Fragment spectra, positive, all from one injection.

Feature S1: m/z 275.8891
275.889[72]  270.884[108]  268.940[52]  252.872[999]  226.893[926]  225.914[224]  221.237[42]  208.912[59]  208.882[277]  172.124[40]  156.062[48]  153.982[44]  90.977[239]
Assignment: Likely inorganic or metal-containing ion. Estimated probability 0.80. RT = 18.1 min

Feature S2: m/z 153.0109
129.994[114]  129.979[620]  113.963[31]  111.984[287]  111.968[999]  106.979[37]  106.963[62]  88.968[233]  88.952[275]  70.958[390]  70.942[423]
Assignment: Likely inorganic or metal-containing ion. Estimated probability 0.80. RT = 18.1 min

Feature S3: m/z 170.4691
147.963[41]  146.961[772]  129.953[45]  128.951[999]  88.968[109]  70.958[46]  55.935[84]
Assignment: Likely inorganic or metal-containing ion. Estimated probability 0.80. RT = 18.1 min

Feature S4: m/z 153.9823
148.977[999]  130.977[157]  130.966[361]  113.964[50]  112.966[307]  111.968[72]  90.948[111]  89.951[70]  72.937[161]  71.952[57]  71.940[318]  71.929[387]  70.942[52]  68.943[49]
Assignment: Likely inorganic or metal-containing ion. Estimated probability 0.80. RT = 18.1 min

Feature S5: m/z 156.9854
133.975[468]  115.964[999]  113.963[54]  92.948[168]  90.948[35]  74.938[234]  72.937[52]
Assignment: Likely inorganic or metal-containing ion. Estimated probability 0.80. RT = 18.1 min

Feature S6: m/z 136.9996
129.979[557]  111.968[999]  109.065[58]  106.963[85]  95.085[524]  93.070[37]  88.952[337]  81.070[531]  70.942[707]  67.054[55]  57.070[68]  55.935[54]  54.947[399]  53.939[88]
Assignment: Likely inorganic or metal-containing ion. Estimated probability 0.80. RT = 18.1 min

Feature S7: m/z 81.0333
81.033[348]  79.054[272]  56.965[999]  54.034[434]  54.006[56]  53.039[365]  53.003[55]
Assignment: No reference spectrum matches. Formula: undetermined. Precursor loses CO to 53.039. Low-mass fragments fit 53.039 C4H5+. RT = 18.1 min

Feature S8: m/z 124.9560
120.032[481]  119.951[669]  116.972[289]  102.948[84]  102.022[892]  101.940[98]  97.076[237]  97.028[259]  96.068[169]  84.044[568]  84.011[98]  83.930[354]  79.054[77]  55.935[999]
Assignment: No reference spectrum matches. Formula: undetermined. RT = 18.2 min

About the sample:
Organism or sample type: Homo sapiens
Preparation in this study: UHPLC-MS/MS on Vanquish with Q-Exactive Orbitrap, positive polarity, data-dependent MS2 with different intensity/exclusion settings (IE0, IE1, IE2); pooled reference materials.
Run details: method: LC-MS/MS positive, data-dependent MS2 setting IE2; material: saliva
Title: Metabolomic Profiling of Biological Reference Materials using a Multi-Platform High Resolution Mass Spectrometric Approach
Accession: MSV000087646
